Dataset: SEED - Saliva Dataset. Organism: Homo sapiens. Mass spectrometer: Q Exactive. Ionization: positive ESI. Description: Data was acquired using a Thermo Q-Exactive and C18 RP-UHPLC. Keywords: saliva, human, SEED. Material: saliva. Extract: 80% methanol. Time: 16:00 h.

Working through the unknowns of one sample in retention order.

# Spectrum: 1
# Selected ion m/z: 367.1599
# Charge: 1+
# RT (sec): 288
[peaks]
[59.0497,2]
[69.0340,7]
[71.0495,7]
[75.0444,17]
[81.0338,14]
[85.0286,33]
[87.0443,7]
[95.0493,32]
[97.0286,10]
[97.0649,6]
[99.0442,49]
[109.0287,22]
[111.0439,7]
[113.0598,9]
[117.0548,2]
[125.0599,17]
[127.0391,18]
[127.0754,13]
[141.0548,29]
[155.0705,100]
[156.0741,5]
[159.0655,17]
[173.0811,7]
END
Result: Tentative composition C15H27O10+.
Peak assignments: 173.0811: C8H13O4+ (C7H14O6 lost); 159.0655: C7H11O4+; 155.0705: C8H11O3+; 141.0548: C7H9O3+; 127.0754: C7H11O2+; 127.0391: C6H7O3+; 125.0599: C7H9O2+; 113.0598: C6H9O2+; 111.0439: C6H7O2+; 109.0287: C6H5O2+; 99.0442: C5H7O2+; 97.0649: C6H9O+; 97.0286: C5H5O2+; 95.0493: C6H7O+; 87.0443: C4H7O2+; 85.0286: C4H5O2+; 81.0338: C5H5O+; 75.0444: C3H7O2+; 71.0495: C4H7O+; 69.0340: C4H5O+

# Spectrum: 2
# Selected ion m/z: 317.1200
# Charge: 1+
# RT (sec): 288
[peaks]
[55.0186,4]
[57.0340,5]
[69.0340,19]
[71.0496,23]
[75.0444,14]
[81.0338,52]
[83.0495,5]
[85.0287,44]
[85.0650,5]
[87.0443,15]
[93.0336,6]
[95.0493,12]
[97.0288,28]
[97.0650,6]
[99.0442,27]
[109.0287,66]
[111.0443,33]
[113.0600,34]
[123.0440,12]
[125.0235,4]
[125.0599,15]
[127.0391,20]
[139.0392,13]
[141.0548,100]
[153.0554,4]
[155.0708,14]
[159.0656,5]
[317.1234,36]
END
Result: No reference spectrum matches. Formula candidates: C18H18FO4+, score 0.50. Small ions: 155.0708 C8H11O3+, 97.0288 C5H5O2+, 87.0443 C4H7O2+, 85.0287 C4H5O2+, 83.0495 C5H7O+, 81.0338 C5H5O+, 75.0444 C3H7O2+, 71.0496 C4H7O+, 69.0340 C4H5O+.

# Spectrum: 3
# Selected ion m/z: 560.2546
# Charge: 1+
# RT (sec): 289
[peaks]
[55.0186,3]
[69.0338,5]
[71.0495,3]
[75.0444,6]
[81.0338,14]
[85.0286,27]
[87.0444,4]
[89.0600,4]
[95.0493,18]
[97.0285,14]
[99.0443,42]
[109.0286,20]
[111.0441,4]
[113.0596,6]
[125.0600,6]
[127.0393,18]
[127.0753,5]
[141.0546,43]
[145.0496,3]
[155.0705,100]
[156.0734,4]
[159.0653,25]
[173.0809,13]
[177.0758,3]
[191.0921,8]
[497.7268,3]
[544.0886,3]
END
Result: Likely formula C22H38O15 ([M+NH4]+, ion C22H42NO15+). This scan alone may not settle the call.
Peak assignments: 191.0921: C8H15O5+; 173.0809: C8H13O4+; 159.0653: C7H11O4+; 155.0705: C8H11O3+; 141.0546: C7H9O3+; 127.0753: C7H11O2+; 127.0393: C6H7O3+; 125.0600: C7H9O2+; 113.0596: C6H9O2+; 111.0441: C6H7O2+; 109.0286: C6H5O2+; 99.0443: C5H7O2+; 97.0285: C5H5O2+; 95.0493: C6H7O+; 85.0286: C4H5O2+; 81.0338: C5H5O+; 75.0444: C3H7O2+; 69.0338: C4H5O+

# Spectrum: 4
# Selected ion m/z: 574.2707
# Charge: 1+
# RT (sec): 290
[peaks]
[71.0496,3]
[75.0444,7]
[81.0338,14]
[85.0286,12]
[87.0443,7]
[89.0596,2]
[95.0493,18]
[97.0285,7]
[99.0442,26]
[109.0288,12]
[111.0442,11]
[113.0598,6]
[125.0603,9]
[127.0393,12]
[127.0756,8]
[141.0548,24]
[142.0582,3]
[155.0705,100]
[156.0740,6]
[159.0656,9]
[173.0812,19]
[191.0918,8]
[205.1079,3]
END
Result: Likely formula C23H40O15 ([M+NH4]+, ion C23H44NO15+).
Peak assignments: 191.0918: C8H15O5+; 173.0812: C8H13O4+; 159.0656: C7H11O4+; 155.0705: C8H11O3+; 141.0548: C7H9O3+; 127.0756: C7H11O2+; 127.0393: C6H7O3+; 125.0603: C7H9O2+; 113.0598: C6H9O2+; 111.0442: C6H7O2+; 109.0288: C6H5O2+; 99.0442: C5H7O2+; 97.0285: C5H5O2+; 95.0493: C6H7O+; 87.0443: C4H7O2+; 85.0286: C4H5O2+; 81.0338: C5H5O+; 75.0444: C3H7O2+

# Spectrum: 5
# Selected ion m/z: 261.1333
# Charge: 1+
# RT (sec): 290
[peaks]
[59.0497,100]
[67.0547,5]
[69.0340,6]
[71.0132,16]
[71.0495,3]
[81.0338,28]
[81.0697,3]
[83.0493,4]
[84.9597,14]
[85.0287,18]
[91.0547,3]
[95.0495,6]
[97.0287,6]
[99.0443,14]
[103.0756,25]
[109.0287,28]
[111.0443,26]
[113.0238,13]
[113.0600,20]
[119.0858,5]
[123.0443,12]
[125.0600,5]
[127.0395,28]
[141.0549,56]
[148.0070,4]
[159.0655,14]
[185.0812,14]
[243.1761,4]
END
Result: Tentative composition C12H21O6+.
Peak assignments: 185.0812: C9H13O4+ (C3H8O2 lost); 159.0655: C7H11O4+ (C5H10O2 lost); 141.0549: C7H9O3+ (C5H12O3 lost); 127.0395: C6H7O3+ (C6H14O3 lost); 125.0600: C7H9O2+ (C5H12O4 lost); 123.0443: C7H7O2+ (C5H14O4 lost); 119.0858: C9H11+ (C3H10O6 lost); 113.0600: C6H9O2+ (C6H12O4 lost); 113.0238: C5H5O3+ (C7H16O3 lost); 111.0443: C6H7O2+ (C6H14O4 lost); 109.0287: C6H5O2+ (C6H16O4 lost); 103.0756: C5H11O2+ (C7H10O4 lost); 99.0443: C5H7O2+ (C7H14O4 lost); 97.0287: C5H5O2+ (C7H16O4 lost); 95.0495: C6H7O+ (C6H14O5 lost); 85.0287: C4H5O2+ (C8H16O4 lost); 81.0338: C5H5O+ (C7H16O5 lost); 71.0132: C3H3O2+ (C9H18O4 lost); 69.0340: C4H5O+ (C8H16O5 lost); 67.0547: C5H7+ (C7H14O6 lost); 59.0497: C3H7O+

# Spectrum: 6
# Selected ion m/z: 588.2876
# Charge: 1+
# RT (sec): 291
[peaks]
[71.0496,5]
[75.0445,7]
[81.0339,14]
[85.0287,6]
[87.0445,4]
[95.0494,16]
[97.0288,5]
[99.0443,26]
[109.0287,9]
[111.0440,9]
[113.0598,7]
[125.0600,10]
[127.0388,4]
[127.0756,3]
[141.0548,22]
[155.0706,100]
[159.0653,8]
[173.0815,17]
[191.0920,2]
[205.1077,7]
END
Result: Tentative composition C24H46NO15+.
Peak assignments: 205.1077: C9H17O5+; 173.0815: C8H13O4+; 159.0653: C7H11O4+; 155.0706: C8H11O3+; 141.0548: C7H9O3+; 127.0388: C6H7O3+; 125.0600: C7H9O2+; 113.0598: C6H9O2+; 111.0440: C6H7O2+; 109.0287: C6H5O2+; 99.0443: C5H7O2+; 97.0288: C5H5O2+; 95.0494: C6H7O+; 87.0445: C4H7O2+; 85.0287: C4H5O2+; 81.0339: C5H5O+; 75.0445: C3H7O2+; 71.0496: C4H7O+

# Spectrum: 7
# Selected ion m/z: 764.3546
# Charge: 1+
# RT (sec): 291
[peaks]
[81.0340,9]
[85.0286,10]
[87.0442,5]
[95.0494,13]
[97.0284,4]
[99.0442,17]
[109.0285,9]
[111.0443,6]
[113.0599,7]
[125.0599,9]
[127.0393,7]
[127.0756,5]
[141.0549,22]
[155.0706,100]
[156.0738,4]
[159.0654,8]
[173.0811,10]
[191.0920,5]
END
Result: Likely formula C31H54O20 ([M+NH4]+, ion C31H58NO20+).
Peak assignments: 191.0920: C8H15O5+; 173.0811: C8H13O4+; 159.0654: C7H11O4+; 155.0706: C8H11O3+; 141.0549: C7H9O3+; 127.0756: C7H11O2+; 127.0393: C6H7O3+; 125.0599: C7H9O2+; 113.0599: C6H9O2+; 111.0443: C6H7O2+; 109.0285: C6H5O2+; 99.0442: C5H7O2+; 97.0284: C5H5O2+; 95.0494: C6H7O+; 87.0442: C4H7O2+; 85.0286: C4H5O2+; 81.0340: C5H5O+

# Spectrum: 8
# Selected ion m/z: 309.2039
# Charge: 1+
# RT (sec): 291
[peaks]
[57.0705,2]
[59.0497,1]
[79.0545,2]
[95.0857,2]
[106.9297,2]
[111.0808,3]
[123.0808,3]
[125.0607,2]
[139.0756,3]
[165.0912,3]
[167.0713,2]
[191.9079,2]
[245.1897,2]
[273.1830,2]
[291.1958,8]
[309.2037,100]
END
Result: Tentative composition C16H30NaO4+. This scan alone may not settle the call.
Peak assignments: 309.2037: C16H30NaO4+ (precursor); 165.0912: C10H13O2+ (C6H17NaO2 lost); 139.0756: C8H11O2+ (C8H19NaO2 lost); 125.0607: C7H9O2+ (C9H21NaO2 lost); 123.0808: C8H11O+ (C8H19NaO3 lost); 111.0808: C7H11O+ (C9H19NaO3 lost); 95.0857: C7H11+; 79.0545: C6H7+; 59.0497: C3H7O+; 57.0705: C4H9+

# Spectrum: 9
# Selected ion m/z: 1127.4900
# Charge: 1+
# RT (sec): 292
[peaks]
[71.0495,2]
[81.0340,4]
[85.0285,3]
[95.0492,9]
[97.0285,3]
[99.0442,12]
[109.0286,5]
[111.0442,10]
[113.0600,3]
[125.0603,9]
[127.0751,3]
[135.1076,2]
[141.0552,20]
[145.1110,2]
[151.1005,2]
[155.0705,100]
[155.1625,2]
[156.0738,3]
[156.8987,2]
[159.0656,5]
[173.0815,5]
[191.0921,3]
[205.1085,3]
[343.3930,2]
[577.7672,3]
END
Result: [M+H]+ of C54H78O25; a weak lead is Demethyl chromomycin A4, COC(C(=O)C(O)C(C)O)C1Cc2cc3cc(OC4CC(OC5CC(O)C(OC)C(C)O5)C(OC(C)=O)C(C)O4)c(C)c(O)c3c(O)c2C(=O)C1OC1CC(OC2CC(OC3CC(C)(O)C(O)C(C)O3)C(O)C(C)O2)C(O)CO1 or something close to it.
Peak assignments: 173.0815: C8H13O4+; 159.0656: C7H11O4+; 155.0705: C8H11O3+; 141.0552: C7H9O3+; 125.0603: C7H9O2+; 111.0442: C6H7O2+; 109.0286: C6H5O2+; 99.0442: C5H7O2+; 95.0492: C6H7O+

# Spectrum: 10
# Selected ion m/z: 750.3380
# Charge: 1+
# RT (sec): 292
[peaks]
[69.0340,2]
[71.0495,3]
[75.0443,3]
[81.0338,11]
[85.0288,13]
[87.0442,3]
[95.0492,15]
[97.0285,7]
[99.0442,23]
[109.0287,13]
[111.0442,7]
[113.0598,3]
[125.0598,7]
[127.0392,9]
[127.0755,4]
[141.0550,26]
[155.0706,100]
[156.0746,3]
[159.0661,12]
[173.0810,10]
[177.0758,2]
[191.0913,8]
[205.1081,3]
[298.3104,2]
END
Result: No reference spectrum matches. Formula candidates: C30H56NO20+, score 0.25. Small ions: 85.0288 C4H5O2+, 81.0338 C5H5O+.

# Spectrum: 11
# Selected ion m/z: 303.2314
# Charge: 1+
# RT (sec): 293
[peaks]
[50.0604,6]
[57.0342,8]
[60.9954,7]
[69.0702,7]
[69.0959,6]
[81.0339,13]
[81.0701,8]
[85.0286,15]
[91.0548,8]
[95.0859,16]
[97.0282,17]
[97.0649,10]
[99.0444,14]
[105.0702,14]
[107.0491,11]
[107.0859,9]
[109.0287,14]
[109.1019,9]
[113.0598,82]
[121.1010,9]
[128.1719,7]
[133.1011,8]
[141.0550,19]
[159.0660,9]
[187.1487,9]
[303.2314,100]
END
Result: Tentative composition C20H31O2+.
Peak assignments: 303.2314: C20H31O2+ (precursor); 187.1487: C14H19+ (C6H12O2 lost); 133.1011: C10H13+ (C10H18O2 lost); 121.1010: C9H13+ (C11H18O2 lost); 113.0598: C6H9O2+ (C14H22 lost); 109.1019: C8H13+ (C12H18O2 lost); 109.0287: C6H5O2+ (C14H26 lost); 107.0859: C8H11+ (C12H20O2 lost); 107.0491: C7H7O+ (C13H24O lost); 105.0702: C8H9+ (C12H22O2 lost); 99.0444: C5H7O2+; 97.0649: C6H9O+; 97.0282: C5H5O2+; 95.0859: C7H11+; 91.0548: C7H7+; 85.0286: C4H5O2+; 81.0701: C6H9+; 81.0339: C5H5O+; 69.0702: C5H9+; 57.0342: C3H5O+

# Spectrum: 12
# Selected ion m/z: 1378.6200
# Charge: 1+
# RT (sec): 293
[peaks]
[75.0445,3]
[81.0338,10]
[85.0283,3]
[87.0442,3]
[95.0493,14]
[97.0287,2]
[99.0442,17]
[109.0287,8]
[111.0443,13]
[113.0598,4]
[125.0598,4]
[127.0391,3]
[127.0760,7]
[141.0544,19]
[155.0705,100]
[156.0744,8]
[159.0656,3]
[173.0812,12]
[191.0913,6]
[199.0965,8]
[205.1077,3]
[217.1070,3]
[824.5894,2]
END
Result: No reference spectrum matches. No formula scored well. Small ions: 127.0760 C7H11O2+, 81.0338 C5H5O+.

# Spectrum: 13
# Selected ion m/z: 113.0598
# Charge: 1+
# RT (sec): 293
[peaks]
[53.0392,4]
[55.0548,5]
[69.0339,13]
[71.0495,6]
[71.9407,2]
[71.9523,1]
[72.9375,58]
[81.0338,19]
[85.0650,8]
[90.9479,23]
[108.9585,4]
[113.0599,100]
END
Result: Likely formula C6H8O2 ([M+H]+, ion C6H9O2+).

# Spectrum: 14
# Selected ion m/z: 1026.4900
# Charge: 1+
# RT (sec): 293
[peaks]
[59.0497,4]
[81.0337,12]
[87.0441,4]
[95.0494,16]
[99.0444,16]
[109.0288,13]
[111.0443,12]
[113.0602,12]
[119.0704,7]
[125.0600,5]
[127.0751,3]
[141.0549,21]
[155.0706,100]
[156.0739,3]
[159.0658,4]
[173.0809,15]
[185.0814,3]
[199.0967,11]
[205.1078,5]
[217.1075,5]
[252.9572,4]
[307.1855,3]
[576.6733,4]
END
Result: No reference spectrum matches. No formula scored well. Small ions: 119.0704 C5H11O3+, 113.0602 C6H9O2+, 109.0288 C6H5O2+, 99.0444 C5H7O2+, 95.0494 C6H7O+.

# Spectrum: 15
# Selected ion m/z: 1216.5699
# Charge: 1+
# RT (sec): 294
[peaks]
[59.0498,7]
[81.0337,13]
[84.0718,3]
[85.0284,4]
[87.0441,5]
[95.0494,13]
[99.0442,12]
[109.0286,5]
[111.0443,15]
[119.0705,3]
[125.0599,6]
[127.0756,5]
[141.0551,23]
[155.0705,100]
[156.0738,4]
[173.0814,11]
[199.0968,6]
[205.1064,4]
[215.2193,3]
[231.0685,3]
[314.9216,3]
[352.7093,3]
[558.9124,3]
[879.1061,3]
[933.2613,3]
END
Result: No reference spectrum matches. No formula scored well. Small ions: 141.0551 C7H9O3+, 95.0494 C6H7O+, 59.0498 C3H7O+.
